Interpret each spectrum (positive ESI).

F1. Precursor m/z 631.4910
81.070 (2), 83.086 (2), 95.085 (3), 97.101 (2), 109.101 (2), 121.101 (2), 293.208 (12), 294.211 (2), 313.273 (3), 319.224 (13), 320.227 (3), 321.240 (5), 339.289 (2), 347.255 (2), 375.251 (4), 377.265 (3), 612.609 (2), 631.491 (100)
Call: Tentative composition C37H68NaO6+. Elutes at 9.4 min.
Annotated peaks: 631.491 = C37H68NaO6+ (precursor) | 377.265 = C21H38NaO4+ | 375.251 = C21H36NaO4+ | 347.255 = C20H36NaO3+ | 339.289 = C21H39O3+ | 321.240 = C18H34NaO3+ | 319.224 = C18H32NaO3+ | 313.273 = C19H37O3+ | 293.208 = C16H30NaO3+ | 109.101 = C8H13+ | 97.101 = C7H13+ | 95.085 = C7H11+ | 83.086 = C6H11+ | 81.070 = C6H9+

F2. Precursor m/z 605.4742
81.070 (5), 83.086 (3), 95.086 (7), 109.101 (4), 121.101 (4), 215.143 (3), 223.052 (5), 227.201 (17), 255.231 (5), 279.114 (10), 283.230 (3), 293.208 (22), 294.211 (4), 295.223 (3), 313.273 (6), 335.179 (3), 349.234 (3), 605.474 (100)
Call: Tentative composition C35H66NaO6+. Elutes at 9.4 min.
Annotated peaks: 605.474 = C35H66NaO6+ (precursor) | 349.234 = C19H34NaO4+ | 313.273 = C19H37O3+ | 295.223 = C16H32NaO3+ | 293.208 = C16H30NaO3+ | 255.231 = C16H31O2+ | 227.201 = C14H27O2+ | 215.143 = C15H19O+ | 109.101 = C8H13+ | 95.086 = C7H11+ | 83.086 = C6H11+ | 81.070 = C6H9+

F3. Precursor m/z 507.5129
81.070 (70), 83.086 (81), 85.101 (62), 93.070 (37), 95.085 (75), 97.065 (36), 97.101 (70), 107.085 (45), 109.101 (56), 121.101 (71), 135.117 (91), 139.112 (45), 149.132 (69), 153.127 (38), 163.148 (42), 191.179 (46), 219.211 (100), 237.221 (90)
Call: Likely formula C34H66O2 ([M+H]+, ion C34H67O2+). Elutes at 9.4 min.
Ranked candidates for C34H66O2 [M+H]+: CCCCCCCCC=CCCCCCC(=O)OCCCCCCCCCCCCCCCCCC (in silico) (0.13) | not listed (0.87)
Annotated peaks: 237.221 = C16H29O+ | 219.211 = C16H27+ | 191.179 = C14H23+ | 163.148 = C12H19+ | 153.127 = C10H17O+ | 149.132 = C11H17+ | 139.112 = C9H15O+ | 135.117 = C10H15+ | 109.101 = C8H13+ | 107.085 = C8H11+ | 97.101 = C7H13+ | 97.065 = C6H9O+ | 95.085 = C7H11+ | 93.070 = C7H9+ | 85.101 = C6H13+ | 83.086 = C6H11+ | 81.070 = C6H9+

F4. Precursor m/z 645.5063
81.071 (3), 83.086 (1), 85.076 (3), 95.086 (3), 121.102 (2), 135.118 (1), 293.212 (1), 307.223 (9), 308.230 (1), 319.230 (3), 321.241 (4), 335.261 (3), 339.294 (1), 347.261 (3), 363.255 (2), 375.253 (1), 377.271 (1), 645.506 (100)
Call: Tentative composition C38H70NaO6+. Elutes at 9.5 min.
Annotated peaks: 645.506 = C38H70NaO6+ (precursor) | 363.255 = C22H35O4+ | 307.223 = C17H32NaO3+ | 293.212 = C18H29O3+ | 95.086 = C7H11+ | 83.086 = C6H11+ | 81.071 = C6H9+

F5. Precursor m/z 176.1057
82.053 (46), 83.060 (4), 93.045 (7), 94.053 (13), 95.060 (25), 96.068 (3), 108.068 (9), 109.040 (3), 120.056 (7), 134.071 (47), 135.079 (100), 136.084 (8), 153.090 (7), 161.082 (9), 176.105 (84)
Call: By mass alone: 134.071 C7H8N3+, 120.056 C6H6N3+. Elutes at 9.5 min.

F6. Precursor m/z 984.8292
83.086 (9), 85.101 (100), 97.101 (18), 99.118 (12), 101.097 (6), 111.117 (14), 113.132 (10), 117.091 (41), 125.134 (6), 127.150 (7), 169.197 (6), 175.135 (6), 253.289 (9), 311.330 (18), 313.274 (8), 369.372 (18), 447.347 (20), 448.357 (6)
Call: Likely formula C54H110O13 ([M+NH4]+, ion C54H114NO13+). Elutes at 9.5 min.
Ranked candidates for C54H110O13 [M+NH4]+: CCCCCCCCCCCCCCCCCCOCC(C)OCC(C)OCC(C)OCC(C)OCC(C)OCC(C)OCC(C)OCC(C)OCC(C)OCC(C)OCC(C)OCC(C)O (in silico) (0.16) | not listed (0.84)
Annotated peaks: 448.357 = C31H46NO+ | 447.347 = C28H47O4+ | 369.372 = C24H49O2+ | 313.274 = C19H37O3+ | 311.330 = C21H43O+ | 253.289 = C18H37+ | 117.091 = C6H13O2+ | 113.132 = C8H17+ | 111.117 = C8H15+ | 101.097 = C6H13O+ | 99.118 = C7H15+ | 97.101 = C7H13+ | 85.101 = C6H13+ | 83.086 = C6H11+

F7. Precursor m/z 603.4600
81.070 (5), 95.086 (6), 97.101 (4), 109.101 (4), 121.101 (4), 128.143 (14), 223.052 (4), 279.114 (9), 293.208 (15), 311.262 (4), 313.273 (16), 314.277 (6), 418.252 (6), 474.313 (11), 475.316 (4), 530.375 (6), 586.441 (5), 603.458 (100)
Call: By mass alone: 128.143 C8H18N+, 109.101 C8H13+, 97.101 C7H13+, 95.086 C7H11+, 81.070 C6H9+. Elutes at 9.5 min.

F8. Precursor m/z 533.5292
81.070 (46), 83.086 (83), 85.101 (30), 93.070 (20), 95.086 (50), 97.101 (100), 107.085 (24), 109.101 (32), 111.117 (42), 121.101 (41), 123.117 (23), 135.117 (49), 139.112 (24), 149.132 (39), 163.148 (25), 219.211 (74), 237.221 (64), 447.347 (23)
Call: Likely formula C36H68O2 ([M+H]+, ion C36H69O2+). Likely class: Fatty Acyls. Elutes at 9.5 min.
Ranked candidates for C36H68O2 [M+H]+: [(Z)-icos-8-enyl] (Z)-hexadec-6-enoate, CCCCCCCCCC=CCCCCC(=O)OCCCCCCCC=CCCCCCCCCCCC (0.44) | not listed (0.56)
Annotated peaks: 237.221 = C16H29O+ | 219.211 = C16H27+ | 163.148 = C12H19+ | 149.132 = C11H17+ | 139.112 = C9H15O+ | 135.117 = C10H15+ | 111.117 = C8H15+ | 109.101 = C8H13+ | 107.085 = C8H11+ | 97.101 = C7H13+ | 95.086 = C7H11+ | 93.070 = C7H9+ | 85.101 = C6H13+ | 83.086 = C6H11+ | 81.070 = C6H9+

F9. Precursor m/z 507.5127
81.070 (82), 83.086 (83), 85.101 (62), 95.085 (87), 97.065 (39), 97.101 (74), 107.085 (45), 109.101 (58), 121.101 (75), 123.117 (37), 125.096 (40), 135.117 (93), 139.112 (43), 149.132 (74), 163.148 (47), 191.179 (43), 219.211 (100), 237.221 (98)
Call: Likely formula C34H66O2 ([M+H]+, ion C34H67O2+). Elutes at 9.5 min.
Ranked candidates for C34H66O2 [M+H]+: CCCCCCCCC=CCCCCCC(=O)OCCCCCCCCCCCCCCCCCC (in silico) (0.13) | not listed (0.87)
Annotated peaks: 237.221 = C16H29O+ | 219.211 = C16H27+ | 191.179 = C14H23+ | 163.148 = C12H19+ | 149.132 = C11H17+ | 139.112 = C9H15O+ | 135.117 = C10H15+ | 125.096 = C8H13O+ | 109.101 = C8H13+ | 107.085 = C8H11+ | 97.101 = C7H13+ | 97.065 = C6H9O+ | 95.085 = C7H11+ | 85.101 = C6H13+ | 83.086 = C6H11+ | 81.070 = C6H9+

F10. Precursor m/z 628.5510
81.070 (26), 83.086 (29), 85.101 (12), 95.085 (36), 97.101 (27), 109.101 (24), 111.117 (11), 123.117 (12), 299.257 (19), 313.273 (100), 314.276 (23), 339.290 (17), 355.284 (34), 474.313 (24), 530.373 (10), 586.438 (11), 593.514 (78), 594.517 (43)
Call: Tentative composition C37H74NO6+. Elutes at 9.5 min.
Annotated peaks: 593.514 = C37H69O5+ | 355.284 = C21H39O4+ | 339.290 = C21H39O3+ | 313.273 = C19H37O3+ | 299.257 = C18H35O3+ | 111.117 = C8H15+ | 109.101 = C8H13+ | 97.101 = C7H13+ | 95.085 = C7H11+ | 85.101 = C6H13+ | 83.086 = C6H11+ | 81.070 = C6H9+

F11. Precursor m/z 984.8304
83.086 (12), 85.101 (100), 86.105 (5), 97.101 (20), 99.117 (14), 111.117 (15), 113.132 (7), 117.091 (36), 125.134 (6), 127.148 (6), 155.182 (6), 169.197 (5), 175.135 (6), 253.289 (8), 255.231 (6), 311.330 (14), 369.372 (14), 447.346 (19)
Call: Likely formula C54H110O13 ([M+NH4]+, ion C54H114NO13+). Elutes at 9.6 min.
Ranked candidates for C54H110O13 [M+NH4]+: CCCCCCCCCCCCCCCCCCOCC(C)OCC(C)OCC(C)OCC(C)OCC(C)OCC(C)OCC(C)OCC(C)OCC(C)OCC(C)OCC(C)OCC(C)O (in silico) (0.16) | not listed (0.84)
Annotated peaks: 447.346 = C28H47O4+ | 369.372 = C24H49O2+ | 311.330 = C21H43O+ | 255.231 = C16H31O2+ | 253.289 = C18H37+ | 127.148 = C9H19+ | 117.091 = C6H13O2+ | 113.132 = C8H17+ | 111.117 = C8H15+ | 99.117 = C7H15+ | 97.101 = C7H13+ | 85.101 = C6H13+ | 83.086 = C6H11+

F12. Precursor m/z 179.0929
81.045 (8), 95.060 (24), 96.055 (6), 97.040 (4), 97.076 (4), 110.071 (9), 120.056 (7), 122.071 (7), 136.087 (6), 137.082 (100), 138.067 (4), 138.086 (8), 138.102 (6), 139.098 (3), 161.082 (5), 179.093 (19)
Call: Likely formula C8H10N4O ([M+H]+, ion C8H11N4O+). Elutes at 9.6 min.
Annotated peaks: 179.093 = C8H11N4O+ (precursor) | 161.082 = C8H9N4+ | 137.082 = C6H9N4+ | 136.087 = C7H10N3+ | 122.071 = C6H8N3+ | 120.056 = C6H6N3+ | 110.071 = C5H8N3+ | 96.055 = C4H6N3+ | 95.060 = C5H7N2+ | 81.045 = C4H5N2+

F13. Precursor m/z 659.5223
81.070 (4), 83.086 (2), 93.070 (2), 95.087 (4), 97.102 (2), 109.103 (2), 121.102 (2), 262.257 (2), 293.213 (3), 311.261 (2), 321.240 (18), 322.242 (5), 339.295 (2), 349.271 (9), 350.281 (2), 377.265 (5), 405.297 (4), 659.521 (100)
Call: Likely formula C39H72O6 ([M+Na]+, ion C39H72NaO6+). Elutes at 9.6 min.
Ranked candidates for C39H72O6 [M+Na]+: CCCCCCC(O)CC=CCCCCCCCC(=O)OCCCOC(=O)CCCCCCCC=CCC(O)CCCCCC (0.11) | CCCCCCCCC1OC1CCCCCCCC(=O)OCC(C)OC(=O)CCCCCCCC1OC1CCCCCCCC (0.05) | not listed (0.84)
Annotated peaks: 659.521 = C39H72NaO6+ (precursor) | 405.297 = C23H42NaO4+ | 377.265 = C21H38NaO4+ | 349.271 = C20H38NaO3+ | 321.240 = C18H34NaO3+ | 97.102 = C7H13+ | 93.070 = C7H9+ | 83.086 = C6H11+ | 81.070 = C6H9+

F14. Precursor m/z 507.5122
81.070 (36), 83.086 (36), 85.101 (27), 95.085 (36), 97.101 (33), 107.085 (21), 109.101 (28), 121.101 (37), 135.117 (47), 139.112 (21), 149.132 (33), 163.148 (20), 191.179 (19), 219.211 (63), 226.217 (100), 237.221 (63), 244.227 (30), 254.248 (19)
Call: Likely formula C34H66O2 ([M+H]+, ion C34H67O2+). Elutes at 9.6 min.
Ranked candidates for C34H66O2 [M+H]+: CCCCCCCCC=CCCCCCC(=O)OCCCCCCCCCCCCCCCCCC (in silico) (0.13) | not listed (0.87)
Annotated peaks: 237.221 = C16H29O+ | 219.211 = C16H27+ | 191.179 = C14H23+ | 163.148 = C12H19+ | 149.132 = C11H17+ | 139.112 = C9H15O+ | 135.117 = C10H15+ | 109.101 = C8H13+ | 107.085 = C8H11+ | 97.101 = C7H13+ | 95.085 = C7H11+ | 85.101 = C6H13+ | 83.086 = C6H11+ | 81.070 = C6H9+

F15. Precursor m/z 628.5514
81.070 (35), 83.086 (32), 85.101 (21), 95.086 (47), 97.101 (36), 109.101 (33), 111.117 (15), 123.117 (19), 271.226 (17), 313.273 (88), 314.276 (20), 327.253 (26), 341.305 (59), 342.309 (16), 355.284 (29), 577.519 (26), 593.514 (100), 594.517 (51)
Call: Tentative composition C37H74NO6+. Elutes at 9.6 min.
Annotated peaks: 593.514 = C37H69O5+ | 355.284 = C21H39O4+ | 341.305 = C21H41O3+ | 327.253 = C19H35O4+ | 313.273 = C19H37O3+ | 271.226 = C16H31O3+ | 111.117 = C8H15+ | 109.101 = C8H13+ | 97.101 = C7H13+ | 95.086 = C7H11+ | 85.101 = C6H13+ | 83.086 = C6H11+ | 81.070 = C6H9+

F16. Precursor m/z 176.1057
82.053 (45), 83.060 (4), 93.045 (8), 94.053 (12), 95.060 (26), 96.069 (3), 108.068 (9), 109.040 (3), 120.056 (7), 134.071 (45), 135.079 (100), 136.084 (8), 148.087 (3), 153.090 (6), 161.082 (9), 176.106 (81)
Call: By mass alone: 134.071 C7H8N3+, 120.056 C6H6N3+. Elutes at 9.7 min.

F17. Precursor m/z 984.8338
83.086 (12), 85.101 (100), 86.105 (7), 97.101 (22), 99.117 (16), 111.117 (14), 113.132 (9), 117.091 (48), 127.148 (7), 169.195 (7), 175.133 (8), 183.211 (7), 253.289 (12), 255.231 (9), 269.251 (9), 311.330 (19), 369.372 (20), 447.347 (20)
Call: Likely formula C54H110O13 ([M+NH4]+, ion C54H114NO13+). Elutes at 9.7 min.
Ranked candidates for C54H110O13 [M+NH4]+: CCCCCCCCCCCCCCCCCCOCC(C)OCC(C)OCC(C)OCC(C)OCC(C)OCC(C)OCC(C)OCC(C)OCC(C)OCC(C)OCC(C)OCC(C)O (in silico) (0.16) | not listed (0.84)
Annotated peaks: 447.347 = C28H47O4+ | 369.372 = C24H49O2+ | 311.330 = C21H43O+ | 255.231 = C16H31O2+ | 253.289 = C18H37+ | 183.211 = C13H27+ | 175.133 = C9H19O3+ | 169.195 = C12H25+ | 127.148 = C9H19+ | 117.091 = C6H13O2+ | 113.132 = C8H17+ | 111.117 = C8H15+ | 99.117 = C7H15+ | 97.101 = C7H13+ | 85.101 = C6H13+ | 83.086 = C6H11+

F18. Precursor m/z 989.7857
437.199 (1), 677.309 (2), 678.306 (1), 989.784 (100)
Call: Tentative composition C54H110NaO13+. This ion alone may not settle the call. Elutes at 9.7 min.

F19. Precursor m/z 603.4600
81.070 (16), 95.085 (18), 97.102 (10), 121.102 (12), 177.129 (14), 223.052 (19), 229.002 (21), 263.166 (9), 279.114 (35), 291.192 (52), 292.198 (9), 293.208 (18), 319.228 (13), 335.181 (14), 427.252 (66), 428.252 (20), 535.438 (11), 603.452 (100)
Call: By mass alone: 97.102 C7H13+, 95.085 C7H11+, 81.070 C6H9+. Elutes at 9.7 min.

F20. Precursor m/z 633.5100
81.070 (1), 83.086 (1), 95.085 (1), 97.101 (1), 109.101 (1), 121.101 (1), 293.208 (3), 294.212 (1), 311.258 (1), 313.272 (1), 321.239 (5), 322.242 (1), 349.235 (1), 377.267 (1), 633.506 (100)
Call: Likely formula C37H70O6 ([M+Na]+, ion C37H70NaO6+). Likely class: Glycerolipids. Elutes at 9.7 min.
Annotated peaks: 633.506 = C37H70NaO6+ (precursor) | 377.267 = C21H38NaO4+ | 349.235 = C19H34NaO4+ | 321.239 = C18H34NaO3+ | 313.272 = C19H37O3+ | 311.258 = C19H35O3+ | 293.208 = C16H30NaO3+ | 109.101 = C8H13+ | 97.101 = C7H13+ | 95.085 = C7H11+ | 83.086 = C6H11+ | 81.070 = C6H9+

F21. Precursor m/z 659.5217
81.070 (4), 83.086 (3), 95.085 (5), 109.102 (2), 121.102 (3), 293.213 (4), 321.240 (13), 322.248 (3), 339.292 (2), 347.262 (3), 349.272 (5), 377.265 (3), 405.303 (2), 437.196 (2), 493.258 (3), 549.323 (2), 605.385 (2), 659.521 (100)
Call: Tentative composition C39H72NaO6+. A better scan would help confirm this. Elutes at 9.7 min.
Ranked candidates for C39H72O6 [M+Na]+: CCCCCCCCC=CCCCCCCCC(=O)OCC(COO)OC(=O)CCCCCCCC=CCCCCCCCC (0.09) | CCCCCCCCC1OC1CCCCCCCC(=O)OCC(C)OC(=O)CCCCCCCC1OC1CCCCCCCC (0.03) | not listed (0.88)
Annotated peaks: 659.521 = C39H72NaO6+ (precursor) | 377.265 = C21H38NaO4+ | 349.272 = C20H38NaO3+ | 321.240 = C18H34NaO3+ | 95.085 = C7H11+ | 83.086 = C6H11+ | 81.070 = C6H9+

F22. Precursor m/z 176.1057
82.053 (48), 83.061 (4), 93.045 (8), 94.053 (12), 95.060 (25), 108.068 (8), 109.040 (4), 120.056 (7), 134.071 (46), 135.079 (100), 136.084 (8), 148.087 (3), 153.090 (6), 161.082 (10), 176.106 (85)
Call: By mass alone: 134.071 C7H8N3+, 120.056 C6H6N3+. Elutes at 9.8 min.

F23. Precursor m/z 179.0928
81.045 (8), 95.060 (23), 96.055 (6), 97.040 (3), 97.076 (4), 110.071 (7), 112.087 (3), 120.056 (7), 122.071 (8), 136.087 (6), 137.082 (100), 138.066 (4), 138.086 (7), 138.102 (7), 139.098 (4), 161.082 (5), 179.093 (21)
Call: Likely formula C8H10N4O ([M+H]+, ion C8H11N4O+). Elutes at 9.8 min.
Annotated peaks: 179.093 = C8H11N4O+ (precursor) | 161.082 = C8H9N4+ | 138.066 = C6H8N3O+ | 137.082 = C6H9N4+ | 136.087 = C7H10N3+ | 122.071 = C6H8N3+ | 120.056 = C6H6N3+ | 110.071 = C5H8N3+ | 97.076 = C5H9N2+ | 96.055 = C4H6N3+ | 95.060 = C5H7N2+ | 81.045 = C4H5N2+

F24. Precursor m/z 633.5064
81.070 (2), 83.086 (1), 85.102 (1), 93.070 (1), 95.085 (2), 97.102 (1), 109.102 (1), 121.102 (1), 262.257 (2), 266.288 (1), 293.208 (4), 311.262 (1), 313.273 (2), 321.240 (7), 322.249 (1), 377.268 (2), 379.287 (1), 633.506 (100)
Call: Likely formula C37H70O6 ([M+Na]+, ion C37H70NaO6+). Likely class: Glycerolipids. Elutes at 9.8 min.
Annotated peaks: 633.506 = C37H70NaO6+ (precursor) | 321.240 = C18H34NaO3+ | 313.273 = C19H37O3+ | 293.208 = C16H30NaO3+ | 97.102 = C7H13+ | 95.085 = C7H11+ | 93.070 = C7H9+ | 85.102 = C6H13+ | 83.086 = C6H11+ | 81.070 = C6H9+

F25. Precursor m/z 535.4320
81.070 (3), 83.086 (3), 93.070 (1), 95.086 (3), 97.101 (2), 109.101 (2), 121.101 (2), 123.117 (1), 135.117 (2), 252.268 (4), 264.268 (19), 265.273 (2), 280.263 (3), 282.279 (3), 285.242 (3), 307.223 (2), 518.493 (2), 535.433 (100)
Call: Ion formula C31H60NaO5+; adduct and structure open. This ion alone may not settle the call. Elutes at 9.8 min.

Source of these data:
Organisms in the study include: Homo sapiens, Propionibacterium acnes
MS platform: Q Exactive
Preparation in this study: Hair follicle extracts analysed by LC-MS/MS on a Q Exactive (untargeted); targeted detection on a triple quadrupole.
Study: hair follicles propimycin detection
